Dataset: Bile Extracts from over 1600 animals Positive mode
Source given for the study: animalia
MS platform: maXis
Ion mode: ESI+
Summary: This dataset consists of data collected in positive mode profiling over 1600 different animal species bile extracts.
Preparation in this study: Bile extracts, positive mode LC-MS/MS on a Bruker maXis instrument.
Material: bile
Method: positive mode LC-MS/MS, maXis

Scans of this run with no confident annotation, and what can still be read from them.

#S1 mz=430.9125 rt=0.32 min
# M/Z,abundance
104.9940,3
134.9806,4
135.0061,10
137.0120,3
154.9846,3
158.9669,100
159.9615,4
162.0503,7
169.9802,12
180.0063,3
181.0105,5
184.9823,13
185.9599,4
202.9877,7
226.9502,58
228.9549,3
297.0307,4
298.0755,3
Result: Reads as inorganic or metal-containing ion.

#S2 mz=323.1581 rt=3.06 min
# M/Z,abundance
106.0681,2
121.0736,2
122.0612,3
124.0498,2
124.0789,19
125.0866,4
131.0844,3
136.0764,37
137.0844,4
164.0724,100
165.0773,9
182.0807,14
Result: The ion is C16H23N2O5+. This scan alone may not settle the call. Much of the strong signal is not assigned to this ion.

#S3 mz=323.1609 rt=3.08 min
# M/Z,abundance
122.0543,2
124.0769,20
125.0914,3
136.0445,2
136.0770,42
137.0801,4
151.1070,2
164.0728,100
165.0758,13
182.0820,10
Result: Ion formula probably C16H23N2O5+. Much of the strong signal is not assigned to this ion.

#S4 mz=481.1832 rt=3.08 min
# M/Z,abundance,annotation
164.0744,13,
184.0711,6,
208.0292,7,
213.1063,6,
226.0777,13,
229.0957,9,
240.0900,8,
241.0984,41,C14H13N2O2+
242.1021,9,
251.1785,7,C19H23+
255.0581,7,
255.1130,69,C15H15N2O2+
256.0992,100,
257.0999,19,
257.1316,8,C20H17+
258.0960,6,C11H16NO6+
283.1072,63,C16H15N2O3+
284.0933,44,C16H14NO4+
301.1139,10,C10H21O10+
302.0977,13,
445.1682,12,
446.1580,7,
Result: Ion formula probably C22H29N2O10+.

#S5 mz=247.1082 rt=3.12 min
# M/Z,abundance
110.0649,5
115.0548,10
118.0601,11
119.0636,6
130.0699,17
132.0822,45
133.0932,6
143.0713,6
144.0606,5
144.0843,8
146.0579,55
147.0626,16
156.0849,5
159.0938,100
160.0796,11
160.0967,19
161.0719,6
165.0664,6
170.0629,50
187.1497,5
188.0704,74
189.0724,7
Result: Small ions: 132.0822 C9H10N+, 115.0548 C9H7+.

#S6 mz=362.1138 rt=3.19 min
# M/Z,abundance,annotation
112.0787,3,
203.0656,3,C7H11N2O5+
217.0428,7,C11H6FN2O2+
217.0739,3,
231.0576,6,
235.0571,3,C16H8FO+
245.0768,6,
249.0642,3,
259.0524,21,
260.0536,4,
263.0840,3,
264.0710,4,
273.0707,5,
273.1216,3,C15H17N2O3+ (C2FNO2 lost)
277.0610,10,
291.0770,14,
292.0737,4,
299.0816,4,C16H12FN2O3+ (CH5NO2 lost)
334.1195,8,C16H17FN3O4+ (CO lost)
344.0997,22,
345.1075,6,
362.1135,100,C17H17FN3O5+ precursor
Result: Likely formula C17H16FN3O5 ([M+H]+, ion C17H17FN3O5+).
Ranked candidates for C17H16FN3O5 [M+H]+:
  O=C1CN(c2cc3c(cc2F)c(=O)c(C(=O)O)cn3C2CC2O)CCN1 (in silico): 0.09
  O=C1CN(c2c(F)cc3c(=O)c(C(=O)O)cn(C4CC4)c3c2O)CCN1 (in silico): 0.07
  O=C1CN(c2cc3c(c(O)c2F)c(=O)c(C(=O)O)cn3C2CC2)CCN1 (in silico): 0.03
  other: 0.81

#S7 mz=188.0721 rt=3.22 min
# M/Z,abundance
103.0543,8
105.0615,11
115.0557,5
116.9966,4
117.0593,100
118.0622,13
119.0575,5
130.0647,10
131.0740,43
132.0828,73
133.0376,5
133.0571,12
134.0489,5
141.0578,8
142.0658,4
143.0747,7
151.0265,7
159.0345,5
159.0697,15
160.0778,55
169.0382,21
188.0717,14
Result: Precursor loses CO to 160.0778. Small ions: 115.0557 C9H7+, 103.0543 C8H7+.

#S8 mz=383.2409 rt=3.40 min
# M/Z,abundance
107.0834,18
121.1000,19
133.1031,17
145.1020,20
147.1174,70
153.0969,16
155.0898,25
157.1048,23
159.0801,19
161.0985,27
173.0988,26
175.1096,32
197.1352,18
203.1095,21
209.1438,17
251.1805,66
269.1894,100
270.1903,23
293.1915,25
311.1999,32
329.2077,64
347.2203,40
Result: Precursor loses 2 H2O to 347.2203. Small ions: 147.1174 C11H15+, 145.1020 C11H13+.

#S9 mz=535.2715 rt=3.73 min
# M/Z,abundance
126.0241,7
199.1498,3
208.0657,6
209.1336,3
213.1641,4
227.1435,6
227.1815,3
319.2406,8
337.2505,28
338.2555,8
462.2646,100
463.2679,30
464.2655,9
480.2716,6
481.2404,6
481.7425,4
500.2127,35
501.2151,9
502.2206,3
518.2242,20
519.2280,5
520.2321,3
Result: Ion formula probably C27H44NaO7S+. Another ion of the same compound would help confirm this.

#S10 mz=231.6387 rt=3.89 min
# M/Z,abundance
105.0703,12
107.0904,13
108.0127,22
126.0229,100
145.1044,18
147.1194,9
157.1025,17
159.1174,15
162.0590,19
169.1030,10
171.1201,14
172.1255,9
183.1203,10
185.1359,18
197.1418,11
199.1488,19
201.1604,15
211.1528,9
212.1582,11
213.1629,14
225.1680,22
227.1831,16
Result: No annotation.

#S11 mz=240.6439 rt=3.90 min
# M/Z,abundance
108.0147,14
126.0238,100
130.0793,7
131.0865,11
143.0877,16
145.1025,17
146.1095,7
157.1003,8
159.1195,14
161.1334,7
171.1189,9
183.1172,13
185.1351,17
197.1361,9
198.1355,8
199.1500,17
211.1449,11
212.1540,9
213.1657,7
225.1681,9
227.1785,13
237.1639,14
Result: Not annotated.

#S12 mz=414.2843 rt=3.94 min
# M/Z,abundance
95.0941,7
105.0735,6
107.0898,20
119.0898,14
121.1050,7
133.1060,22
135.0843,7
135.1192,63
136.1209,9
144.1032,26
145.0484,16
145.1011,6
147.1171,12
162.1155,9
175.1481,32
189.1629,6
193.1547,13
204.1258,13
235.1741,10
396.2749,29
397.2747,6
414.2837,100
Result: Ion formula probably C22H40NO6+.

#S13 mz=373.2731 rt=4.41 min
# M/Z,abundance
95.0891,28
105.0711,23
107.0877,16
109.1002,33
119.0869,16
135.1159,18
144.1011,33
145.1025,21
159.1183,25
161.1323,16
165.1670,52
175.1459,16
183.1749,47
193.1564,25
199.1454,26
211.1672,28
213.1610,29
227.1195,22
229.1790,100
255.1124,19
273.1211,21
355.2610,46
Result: The ion is C24H37O3+.

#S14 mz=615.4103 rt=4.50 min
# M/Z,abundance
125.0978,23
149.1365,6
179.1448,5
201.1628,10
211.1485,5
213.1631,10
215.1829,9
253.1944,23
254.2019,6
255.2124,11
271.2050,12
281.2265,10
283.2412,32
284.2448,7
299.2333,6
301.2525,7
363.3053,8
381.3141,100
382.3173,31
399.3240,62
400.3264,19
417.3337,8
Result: Likely formula C33H58O10 ([M+H]+, ion C33H59O10+). Much of the strong signal is not assigned to this ion.

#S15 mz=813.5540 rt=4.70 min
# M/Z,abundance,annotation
209.1352,5,
227.1409,5,
245.1510,8,
271.1686,9,C18H23O2+
317.2238,4,
319.2439,6,C24H31+
335.2344,18,
336.2408,5,
337.2514,32,C24H33O+
338.2594,6,
353.2463,56,C24H33O2+
354.2778,100,
355.2823,24,
371.2571,25,C24H35O3+
372.2871,45,
373.2897,11,
389.2682,16,C24H37O4+
390.2782,7,
390.3019,8,
408.3091,16,
409.3052,6,
464.2830,16,
Result: The ion is C48H77O10+. This scan alone may not settle the call.
Ranked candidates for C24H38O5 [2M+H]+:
  7-Ketodeoxycholic acid, CC(CCC(=O)O)C1CCC2C3C(=O)CC4CC(O)CCC4(C)C3CC(O)C12C: 0.30
  other: 0.70

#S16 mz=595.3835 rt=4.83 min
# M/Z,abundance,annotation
109.1010,9,C8H13+
111.1138,7,
145.1072,14,
165.0766,8,C6H13O5+
171.1162,7,C13H15+
175.1168,7,
184.0735,7,
213.1592,8,
255.2061,12,
267.1728,9,C19H23O+
269.1864,18,
273.2192,7,
379.2953,22,
383.3151,7,C23H43O4+
397.3087,100,C27H41O2+
398.3074,27,
399.3321,8,
415.3197,32,C27H43O3+
416.3276,9,
433.3363,15,
518.2067,7,
554.2297,8,
Result: Ion formula probably C33H55O9+.

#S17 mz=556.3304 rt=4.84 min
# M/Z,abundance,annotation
145.1039,12,C8H17S+
157.1035,11,C9H17S+
159.1176,18,C12H15+
213.1651,18,C16H21+
227.1810,11,C17H23+
239.1816,14,
251.1787,12,C19H23+
253.1897,15,
267.2104,50,C20H27+
268.2140,11,
279.2091,12,C21H27+
349.2872,24,C26H37+
377.2836,64,C27H37O+
378.2856,19,
395.2933,13,C27H39O2+
457.3297,21,C29H45O4+ (H5NO3S lost)
475.3392,43,C29H47O5+ (H3NO2S lost)
476.3429,12,
502.2963,100,
503.2986,41,
504.3011,11,
554.2485,20,
Result: Tentatively CC(CCC(O)C(C)C(=O)NCCS(=O)(=O)O)C1CCC2C3C(O)CC4CC(O)CCC4(C)C3CC(O)C12C or a related isomer (C29H51NO8S, [M+H-H2O]+). This scan alone may not settle the call.

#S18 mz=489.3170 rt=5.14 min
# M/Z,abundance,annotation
147.1170,3,
159.1190,2,
367.2991,2,
413.3029,11,
414.3050,4,
415.3115,6,
425.3029,7,C26H42NaO3+ (CH2O2 + H2O lost)
427.3162,60,C26H44NaO3+ (CH2O3 lost)
428.2596,3,
428.3165,19,
429.3215,3,
443.3110,9,C26H44NaO4+ (CH2O2 lost)
444.3210,3,
445.3273,14,C26H46NaO4+ (CO2 lost)
446.3363,4,
469.2904,4,
471.1749,3,
471.3080,99,C27H44NaO5+ (H2O lost)
472.3095,31,
473.3107,4,
487.3005,7,
489.3165,100,C27H46NaO6+ precursor
Result: Likely formula C27H46O6 ([M+Na]+, ion C27H46NaO6+). Likely class: Steroids and steroid derivatives.
Ranked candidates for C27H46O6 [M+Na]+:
  CC(CCC(O)C(C)C(=O)O)C1CCC2C3C(O)CC4CC(O)CCC4(C)C3CC(O)C12C: 0.07
  CC(CCCC(C)(O)C(=O)O)C1CCC2C3C(O)CC4CC(O)CCC4(C)C3CC(O)C12C: 0.05
  other: 0.88

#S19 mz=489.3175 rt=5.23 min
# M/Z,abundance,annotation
367.2957,4,
413.2997,13,
414.3078,7,
415.3099,5,
427.3162,66,C26H44NaO3+ (CH2O3 lost)
428.3186,21,
429.3247,3,
443.3102,12,
444.3119,3,
445.3273,14,C26H46NaO4+ (CO2 lost)
446.3280,5,
459.2739,4,
460.2781,2,
471.3062,100,C27H44NaO5+ (H2O lost)
472.3116,32,
473.3112,4,
477.2826,2,
487.2702,3,
489.3162,96,C27H46NaO6+ precursor
Result: Likely formula C27H46O6 ([M+Na]+, ion C27H46NaO6+).
Ranked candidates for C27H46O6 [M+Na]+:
  CC(CCC(O)C(C)C(=O)O)C1CCC2C3C(O)CC4CC(O)CCC4(C)C3CC(O)C12C: 0.07
  CC(CCCC(C)(O)C(=O)O)C1CCC2C3C(O)CC4CC(O)CCC4(C)C3CC(O)C12C: 0.05
  other: 0.88

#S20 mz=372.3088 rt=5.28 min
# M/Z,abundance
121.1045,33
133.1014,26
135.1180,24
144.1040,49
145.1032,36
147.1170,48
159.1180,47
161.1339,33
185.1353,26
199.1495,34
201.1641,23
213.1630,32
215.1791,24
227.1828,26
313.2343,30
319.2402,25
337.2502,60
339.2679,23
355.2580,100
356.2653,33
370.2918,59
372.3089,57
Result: Ion formula probably C21H42NO4+. This scan alone may not settle the call. Much of the strong signal is not assigned to this ion.

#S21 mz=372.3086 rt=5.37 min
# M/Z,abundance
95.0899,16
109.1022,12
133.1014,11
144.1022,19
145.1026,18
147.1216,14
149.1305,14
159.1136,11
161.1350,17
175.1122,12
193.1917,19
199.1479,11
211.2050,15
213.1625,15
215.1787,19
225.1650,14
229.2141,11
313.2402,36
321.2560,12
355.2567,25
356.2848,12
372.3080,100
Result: Small ions: 145.1026 C11H13+, 133.1014 C10H13+, 109.1022 C8H13+.

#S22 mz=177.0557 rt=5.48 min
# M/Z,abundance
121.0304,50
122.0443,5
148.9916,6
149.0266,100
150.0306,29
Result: The ion is C10H9O3+. This scan alone may not settle the call. Much of the strong signal is not assigned to this ion.
